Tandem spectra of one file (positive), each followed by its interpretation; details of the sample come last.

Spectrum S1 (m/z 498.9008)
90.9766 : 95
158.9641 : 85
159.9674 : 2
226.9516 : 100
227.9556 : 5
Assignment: Probably not a sample metabolite as such: salt cluster ion, C7H3O10F6Na6+. Estimated probability 0.96. RT = 270 s

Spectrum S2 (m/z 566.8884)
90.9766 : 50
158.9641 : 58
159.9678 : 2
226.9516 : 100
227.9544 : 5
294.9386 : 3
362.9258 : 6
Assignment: Reads as inorganic or metal-containing ion. Estimated probability 0.80. RT = 271 s

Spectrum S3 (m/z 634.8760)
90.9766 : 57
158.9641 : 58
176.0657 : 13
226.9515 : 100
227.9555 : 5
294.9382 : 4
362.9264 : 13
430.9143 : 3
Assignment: Reads as inorganic or metal-containing ion. Estimated probability 0.80. RT = 271 s

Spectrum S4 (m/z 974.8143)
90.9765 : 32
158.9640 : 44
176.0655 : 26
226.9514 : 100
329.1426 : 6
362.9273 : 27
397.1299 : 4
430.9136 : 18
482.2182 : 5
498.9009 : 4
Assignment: Probably not a sample metabolite as such: salt cluster ion, C14H10O24F6Na13+. Estimated probability 0.88. RT = 273 s

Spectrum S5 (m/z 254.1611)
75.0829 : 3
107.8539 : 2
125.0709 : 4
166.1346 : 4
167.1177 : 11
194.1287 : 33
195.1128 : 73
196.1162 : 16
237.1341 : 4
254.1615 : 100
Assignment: [M+H]+ of C11H19N5O2; a weak lead is Verpacamide A, NC(N)=NCCCC1NC(=O)C2CCCN2C1=O or something close to it. Estimated probability 0.59. RT = 274 s.
Structure candidates for C11H19N5O2 [M+H]+, most likely first: Verpacamide A, NC(N)=NCCCC1NC(=O)C2CCCN2C1=O: 0.59; other: 0.41
Peaks: 254.1615 = C11H20N5O2+ (precursor); 237.1341 = C11H17N4O2+ loss of NH3; 195.1128 = C10H15N2O2+ loss of CH5N3; 194.1287 = C10H16N3O+ loss of CH4N2O; 167.1177 = C9H15N2O+ loss of C2H5N3O; 166.1346 = C9H16N3+ loss of C2H4N2O2; 125.0709 = C6H9N2O+ loss of C5H11N3O

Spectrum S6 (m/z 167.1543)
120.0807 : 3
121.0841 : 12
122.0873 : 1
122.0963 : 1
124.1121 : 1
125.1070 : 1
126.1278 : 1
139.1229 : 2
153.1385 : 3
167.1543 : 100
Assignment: Best ion formula, uncertain: C10H19N2+. RT = 274 s

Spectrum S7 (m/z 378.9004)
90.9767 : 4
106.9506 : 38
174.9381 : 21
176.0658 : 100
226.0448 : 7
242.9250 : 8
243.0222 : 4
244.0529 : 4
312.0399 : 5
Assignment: Probably not a sample metabolite as such: salt cluster ion, C5H5O10Na5K+. Estimated probability 0.68. RT = 275 s

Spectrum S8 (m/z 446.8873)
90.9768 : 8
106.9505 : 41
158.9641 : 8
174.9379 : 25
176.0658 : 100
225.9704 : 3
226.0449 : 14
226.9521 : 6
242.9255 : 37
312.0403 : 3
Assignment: Reads as inorganic or metal-containing ion. Estimated probability 0.80. RT = 275 s

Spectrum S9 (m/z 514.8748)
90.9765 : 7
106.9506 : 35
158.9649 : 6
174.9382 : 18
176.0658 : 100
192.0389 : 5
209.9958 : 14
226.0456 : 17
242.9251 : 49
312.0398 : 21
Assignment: Reads as inorganic or metal-containing ion. Estimated probability 0.80. RT = 275 s

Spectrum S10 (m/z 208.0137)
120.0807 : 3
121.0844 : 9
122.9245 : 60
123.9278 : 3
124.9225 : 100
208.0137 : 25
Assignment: Reads as inorganic or metal-containing ion. Estimated probability 0.80. RT = 277 s

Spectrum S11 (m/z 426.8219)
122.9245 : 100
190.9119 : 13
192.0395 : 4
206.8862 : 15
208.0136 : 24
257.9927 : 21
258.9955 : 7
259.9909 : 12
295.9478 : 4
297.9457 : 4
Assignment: Reads as inorganic or metal-containing ion. Estimated probability 0.80. RT = 278 s

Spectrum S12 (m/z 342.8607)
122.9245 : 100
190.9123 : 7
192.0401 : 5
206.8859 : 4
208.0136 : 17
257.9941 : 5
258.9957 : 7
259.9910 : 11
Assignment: Reads as inorganic or metal-containing ion. Estimated probability 0.80. RT = 278 s

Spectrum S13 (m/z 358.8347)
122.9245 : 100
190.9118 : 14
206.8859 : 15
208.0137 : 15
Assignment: Reads as inorganic or metal-containing ion. Estimated probability 0.80. RT = 278 s

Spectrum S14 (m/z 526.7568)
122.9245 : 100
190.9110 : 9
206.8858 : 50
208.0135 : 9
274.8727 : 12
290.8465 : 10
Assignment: Reads as inorganic or metal-containing ion. Estimated probability 0.80. RT = 278 s

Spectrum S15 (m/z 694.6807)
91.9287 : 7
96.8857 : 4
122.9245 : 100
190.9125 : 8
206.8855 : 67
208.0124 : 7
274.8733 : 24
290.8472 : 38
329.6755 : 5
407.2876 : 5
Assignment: Reads as inorganic or metal-containing ion. Estimated probability 0.80. RT = 280 s

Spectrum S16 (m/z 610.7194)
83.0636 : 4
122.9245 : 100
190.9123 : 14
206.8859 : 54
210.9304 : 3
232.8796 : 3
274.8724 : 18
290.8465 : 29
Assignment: Reads as inorganic or metal-containing ion. Estimated probability 0.80. RT = 281 s

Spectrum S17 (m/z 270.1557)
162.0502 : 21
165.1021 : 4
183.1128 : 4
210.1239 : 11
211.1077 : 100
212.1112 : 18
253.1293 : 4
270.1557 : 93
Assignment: Best ion formula, uncertain: C11H20N5O3+. Estimated probability 0.63. RT = 285 s.
Structure candidates for C11H19N5O3 [M+H]+, most likely first: N=C(N)NCCCC1NC(=O)C2CC(O)CN2C1=O (in silico): 0.06; CC(=O)CC1NC(=O)C(CCCN=C(N)N)NC1=O: 0.05; other: 0.89
Peaks: 270.1557 = C11H20N5O3+ (precursor); 211.1077 = C10H15N2O3+ loss of CH5N3; 210.1239 = C10H16N3O2+ loss of CH4N2O; 183.1128 = C9H15N2O2+ loss of C2H5N3O; 165.1021 = C9H13N2O+ loss of C2H7N3O2

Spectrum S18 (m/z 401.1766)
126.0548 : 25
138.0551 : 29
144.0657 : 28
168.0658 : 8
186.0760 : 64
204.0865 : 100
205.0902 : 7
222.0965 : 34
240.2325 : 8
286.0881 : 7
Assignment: Likely Glycan Lacto-N-biose, CC(=O)NC1C(O)OC(CO)C(O)C1OC1OC(CO)C(O)C(O)C1O or a close isomer (C14H25NO11, [M+NH4]+). Likely class: Organooxygen compounds. Estimated probability 0.88. RT = 285 s.
Structure candidates for C14H25NO11 [M+NH4]+, most likely first: Glycan Lacto-N-biose, CC(=O)NC1C(O)OC(CO)C(O)C1OC1OC(CO)C(O)C(O)C1O: 0.47; Gal.beta.1-4GlcNAc, CC(=O)NC1C(O)OC(CO)C(OC2OC(CO)C(O)C(O)C2O)C1O: 0.07; CC(=O)NC(C=O)C(OC1OC(CO)C(O)C(O)C1O)C(O)C(O)CO: 0.07; CC(=O)NC1C(O)C(CO)OC(OC2(CO)OC(CO)C(O)C2O)C1O: 0.05; beta-GalNAc-(1->4)-Gal, CC(=O)NC1C(OC2C(CO)OC(O)C(O)C2O)OC(CO)C(O)C1O: 0.05; other: 0.29
Peaks: 222.0965 = C8H16NO6+ loss of C6H13NO5; 204.0865 = C8H14NO5+ loss of C6H15NO6; 186.0760 = C8H12NO4+; 168.0658 = C8H10NO3+; 144.0657 = C6H10NO3+; 138.0551 = C7H8NO2+; 126.0548 = C6H8NO2+

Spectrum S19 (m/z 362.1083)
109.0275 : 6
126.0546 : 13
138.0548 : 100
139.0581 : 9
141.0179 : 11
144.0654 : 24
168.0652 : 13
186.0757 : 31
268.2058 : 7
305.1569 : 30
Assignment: Tentatively CC(=O)NC1C(O)OC(CO)C(O)C1OC1OC(C(=O)O)=CC(O)C1O (C14H21NO11, [M+H-H2O]+). Likely class: Organooxygen compounds. Estimated probability 0.57. RT = 289 s.
Structure candidates for C14H21NO11 [M+H-H2O]+, most likely first: CC(=O)NC1C(O)OC(CO)C(O)C1OC1OC(C(=O)O)=CC(O)C1O: 0.57; CC(=O)NC1C(O)OC(CO)C(OC2OC(C(=O)O)=CC(O)C2O)C1O: 0.09; CC(=O)NC(C=O)C(OC1OC(C(=O)O)=CC(O)C1O)C(O)C(O)CO: 0.07; CC(=O)NC1C(OCC(O)C2OC(=O)C(O)=C2O)OC(CO)C(O)C1O: 0.06; other: 0.21
Peaks: 186.0757 = C8H12NO4+ loss of C6H8O6; 168.0652 = C8H10NO3+ loss of C6H10O7; 144.0654 = C6H10NO3+; 141.0179 = C6H5O4+; 138.0548 = C7H8NO2+; 126.0546 = C6H8NO2+; 109.0275 = C6H5O2+

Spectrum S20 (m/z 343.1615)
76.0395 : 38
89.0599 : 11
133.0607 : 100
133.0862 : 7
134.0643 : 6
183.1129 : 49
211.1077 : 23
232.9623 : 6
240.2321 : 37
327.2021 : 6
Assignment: Best ion formula, uncertain: C14H23N4O6+. The call may need more than this one scan. Estimated probability 0.57. RT = 289 s.
Peaks: 211.1077 = C10H15N2O3+ loss of C4H8N2O3; 183.1129 = C9H15N2O2+ loss of C5H8N2O4; 133.0862 = C6H13O3+; 133.0607 = C4H9N2O3+; 89.0599 = C4H9O2+; 76.0395 = C2H6NO2+

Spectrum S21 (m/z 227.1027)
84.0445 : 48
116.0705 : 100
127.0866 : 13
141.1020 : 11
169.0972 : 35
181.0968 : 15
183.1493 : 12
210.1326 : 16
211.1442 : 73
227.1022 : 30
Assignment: [M+H]+ of C10H14N2O4; a weak lead is PyroGlu-Pro, O=C1CCC(C(=O)N2CCCC2C(=O)O)N1 or something close to it. Likely class: Carboxylic acids and derivatives. Estimated probability 0.53. RT = 291 s.
Structure candidates for C10H14N2O4 [M+H]+, most likely first: PyroGlu-Pro, O=C1CCC(C(=O)N2CCCC2C(=O)O)N1: 0.09; CC1=NC(C(=O)N2CCCC2C(=O)O)CO1: 0.04; other: 0.87
Peaks: 227.1022 = C10H15N2O4+ (precursor); 181.0968 = C9H13N2O2+ loss of CH2O2; 169.0972 = C8H13N2O2+ loss of C2H2O2; 141.1020 = C7H13N2O+ loss of C3H2O3; 127.0866 = C6H11N2O+ loss of C4H4O3; 116.0705 = C5H10NO2+ loss of C5H5NO2; 84.0445 = C4H6NO+ loss of C6H9NO3

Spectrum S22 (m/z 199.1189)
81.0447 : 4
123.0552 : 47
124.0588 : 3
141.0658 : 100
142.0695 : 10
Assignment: Ion C8H15N4O2+, likely [M+NH4]+ of C8H11N3O2; structure open. Estimated probability 0.77. RT = 295 s.
Structure candidates for C8H11N3O2 [M+NH4]+, most likely first: CC(=O)NC(=O)c1cc(C)n(C)n1 (in silico): 0.20; other: 0.80
Peaks: 141.0658 = C6H9N2O2+ loss of C2H6N2; 123.0552 = C6H7N2O+ loss of C2H8N2O; 81.0447 = C4H5N2+ loss of C4H10N2O2

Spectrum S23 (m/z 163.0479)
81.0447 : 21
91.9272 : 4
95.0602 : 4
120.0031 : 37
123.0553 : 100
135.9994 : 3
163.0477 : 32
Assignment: Fragments with one fitting formula: 123.0553 C6H7N2O+, 81.0447 C4H5N2+. RT = 295 s

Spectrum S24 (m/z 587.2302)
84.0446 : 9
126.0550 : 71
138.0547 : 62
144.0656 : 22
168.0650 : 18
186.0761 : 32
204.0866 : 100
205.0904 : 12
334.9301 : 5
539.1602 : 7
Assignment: Ion C22H39N2O16+, likely [M+H]+ of C22H38N2O16; structure open. Likely class: Organooxygen compounds. Estimated probability 0.98. RT = 296 s.
Structure candidates for C22H38N2O16 [M+H]+, most likely first: beta-Gal-(1->3)-[beta-GlcNAc-(1->6)]-GalNAc, CC(=O)NC1C(OCC2OC(O)C(NC(C)=O)C(OC3OC(CO)C(O)C(O)C3O)C2O)OC(CO)C(O)C1O: 0.22; other: 0.78
Peaks: 204.0866 = C8H14NO5+; 186.0761 = C8H12NO4+; 168.0650 = C8H10NO3+; 144.0656 = C6H10NO3+; 138.0547 = C7H8NO2+; 126.0550 = C6H8NO2+; 84.0446 = C4H6NO+

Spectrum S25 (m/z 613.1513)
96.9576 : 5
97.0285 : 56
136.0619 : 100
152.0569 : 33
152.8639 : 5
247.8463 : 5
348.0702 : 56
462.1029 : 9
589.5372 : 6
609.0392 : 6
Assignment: Ion C20H26N10O11P+, likely [M+H]+ of C20H25N10O11P; structure open. Likely class: Purine nucleotides. Estimated probability 0.96. RT = 308 s.
Structure candidates for C20H25N10O11P [M+H]+, most likely first: Nc1nc2c(ncn2C2OC(CO)C(OP(=O)(O)OCC3OC(n4cnc5c(N)ncnc54)C(O)C3O)C2O)c(=O)[nH]1: 0.14; Nc1nc2c(ncn2C2OC(CO)C(O)C2OP(=O)(O)OCC2OC(n3cnc4c(N)ncnc43)C(O)C2O)c(=O)[nH]1: 0.10; Nc1nc2c(ncn2C2OC(COP(=O)(O)OC3C(CO)OC(n4cnc5c(N)ncnc54)C3O)C(O)C2O)c(=O)[nH]1: 0.08; other: 0.68
Peaks: 152.0569 = C5H6N5O+; 136.0619 = C5H6N5+; 97.0285 = C5H5O2+

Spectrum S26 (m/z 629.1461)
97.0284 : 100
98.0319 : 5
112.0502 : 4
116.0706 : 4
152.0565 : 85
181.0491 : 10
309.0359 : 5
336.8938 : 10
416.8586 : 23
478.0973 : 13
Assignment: Ion C20H26N10O12P+, likely [M+H]+ of C20H25N10O12P; structure open. Estimated probability 0.92. RT = 310 s.
Structure candidates for C20H25N10O12P [M+H]+, most likely first: Nc1nc2c(ncn2C2OC(COP(=O)(O)OC3C(CO)OC(n4cnc5c(=O)[nH]c(N)nc54)C3O)C(O)C2O)c(=O)[nH]1: 0.26; Nc1nc2c(ncn2C2OC(COP(=O)(O)OC3C(O)C(CO)OC3n3cnc4c(=O)[nH]c(N)nc43)C(O)C2O)c(=O)[nH]1: 0.15; Nc1nc2c(ncn2C2OC(COP(=O)(O)OCC3OC(n4cnc5c(=O)[nH]c(N)nc54)C(O)C3O)C(O)C2O)c(=O)[nH]1: 0.09; other: 0.50
Peaks: 152.0565 = C5H6N5O+; 116.0706 = C5H10NO2+; 112.0502 = C4H6N3O+; 97.0284 = C5H5O2+

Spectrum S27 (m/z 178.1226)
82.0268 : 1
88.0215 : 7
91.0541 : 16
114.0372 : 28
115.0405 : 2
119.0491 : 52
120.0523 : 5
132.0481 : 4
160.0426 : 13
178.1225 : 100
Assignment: The ion is C11H16NO+. A better scan would help confirm this. Estimated probability 0.98. RT = 312 s.
Peaks: 178.1225 = C11H16NO+ (precursor); 119.0491 = C8H7O+ loss of C3H9N; 91.0541 = C7H7+ loss of C4H9NO

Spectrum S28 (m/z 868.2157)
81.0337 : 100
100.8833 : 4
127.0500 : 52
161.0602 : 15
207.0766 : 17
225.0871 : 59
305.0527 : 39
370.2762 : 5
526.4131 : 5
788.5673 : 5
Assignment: Fragments with one fitting formula: 127.0500 C5H7N2O2+, 81.0337 C5H5O+. RT = 314 s

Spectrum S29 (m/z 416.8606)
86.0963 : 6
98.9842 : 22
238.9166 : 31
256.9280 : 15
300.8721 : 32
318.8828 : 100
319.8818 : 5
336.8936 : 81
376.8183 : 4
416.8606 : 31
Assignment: Reads as inorganic or metal-containing ion. Estimated probability 0.80. RT = 315 s

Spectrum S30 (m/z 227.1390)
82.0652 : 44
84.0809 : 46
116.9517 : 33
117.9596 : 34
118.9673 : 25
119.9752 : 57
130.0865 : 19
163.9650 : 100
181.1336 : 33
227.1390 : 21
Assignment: The ion is C11H19N2O3+. This ion alone may not settle the call. Much of the strong signal is not assigned to this ion. RT = 316 s

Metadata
Source: Homo sapiens
Mass spectrometer: Q Exactive
Study design: Sputum methanol extracts from cystic fibrosis patients treated with tobramycin were analysed by HILIC LC-MS/MS to detect tobramycin and its metabolites. Some patients had Aspergillus reads in oxygen experiments and others did not. Each patient has five replicate injections.
Preparation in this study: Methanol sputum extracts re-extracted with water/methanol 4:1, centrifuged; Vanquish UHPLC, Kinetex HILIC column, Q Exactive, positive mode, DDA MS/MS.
Treatment: tobramycin
Aspergillus reads: absent
Clinical group: cystic fibrosis
Material: sputum
Method: HILIC positive DDA Q Exactive
Extract: methanol, then water/methanol 4:1
Data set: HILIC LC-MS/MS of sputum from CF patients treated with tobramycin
